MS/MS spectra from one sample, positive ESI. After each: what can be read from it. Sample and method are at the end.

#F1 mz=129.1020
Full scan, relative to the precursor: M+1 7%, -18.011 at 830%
> 70 %: 84.044 [C4H6NO+ loss of C2H7N] / 129.102 [C6H13N2O+ precursor]
30–70 %: 112.100
10–30 %: 83.060 [C4H7N2+ loss of C2H6O]
≤ 10 %: 56.049 [C3H6N+ loss of C3H7NO] / 67.910 / 112.112
-> Ion C6H13N2O+, likely [M+H]+ of C6H12N2O; structure open. Retention time: 602 s. CE 50.

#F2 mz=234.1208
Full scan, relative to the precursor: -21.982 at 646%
> 70 %: 95.931 / 160.084 [C7H11N3Na+ loss of C3H6O2]
-> The ion is C10H17N3NaO2+. This ion alone may not settle the call. Retention time: 602 s. CE 50.

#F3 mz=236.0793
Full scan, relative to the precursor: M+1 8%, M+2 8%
> 70 %: 149.012 [C5H6KN2O+ loss of C4H9NO]
30–70 %: 50.895 / 83.485 / 236.080 [C9H15KN3O2+ precursor]
-> Tentatively Hercynine, C[N+](C)(C)C(Cc1cnc[nH]1)C(=O)[O-] (C9H15N3O2, [M+K]+). Likely class: Carboxylic acids and derivatives. This ion alone may not settle the call. Retention time: 603 s. CE 50.

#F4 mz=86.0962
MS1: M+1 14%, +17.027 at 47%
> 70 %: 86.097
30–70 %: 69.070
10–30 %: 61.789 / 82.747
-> The ion is C5H12N+. A better scan would help confirm this. Retention time: 603 s. CE 50.

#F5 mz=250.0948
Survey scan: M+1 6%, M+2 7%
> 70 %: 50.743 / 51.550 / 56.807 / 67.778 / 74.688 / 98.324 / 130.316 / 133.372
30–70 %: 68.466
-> The ion is C10H17KN3O2+. This ion alone may not settle the call. Much of the strong signal is not assigned to this ion. Retention time: 603 s. CE 50.

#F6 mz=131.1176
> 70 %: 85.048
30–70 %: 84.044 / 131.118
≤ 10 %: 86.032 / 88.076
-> Ion formula probably C6H15N2O+. May be an in-source fragment. Much of the strong signal is not assigned to this ion. The spectrum may be mixed. Retention time: 602 s. CE 50.

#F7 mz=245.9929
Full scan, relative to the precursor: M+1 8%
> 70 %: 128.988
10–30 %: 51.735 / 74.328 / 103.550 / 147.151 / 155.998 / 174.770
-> Reads as inorganic or metal-containing ion. A better scan would help confirm this. Retention time: 602 s. CE 50.

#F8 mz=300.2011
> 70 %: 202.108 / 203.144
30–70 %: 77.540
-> Ion formula probably C12H30NO7+. This ion alone may not settle the call. Much of the strong signal is not assigned to this ion. The spectrum may be mixed. Retention time: 603 s. CE 50.

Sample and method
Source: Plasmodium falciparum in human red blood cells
MS platform: Thermo Orbitrap Exploris 240
Strain: PfD7-GFP
Time: 8 h
Material: red blood cells
Dose: 41 µM
Health: infected
Run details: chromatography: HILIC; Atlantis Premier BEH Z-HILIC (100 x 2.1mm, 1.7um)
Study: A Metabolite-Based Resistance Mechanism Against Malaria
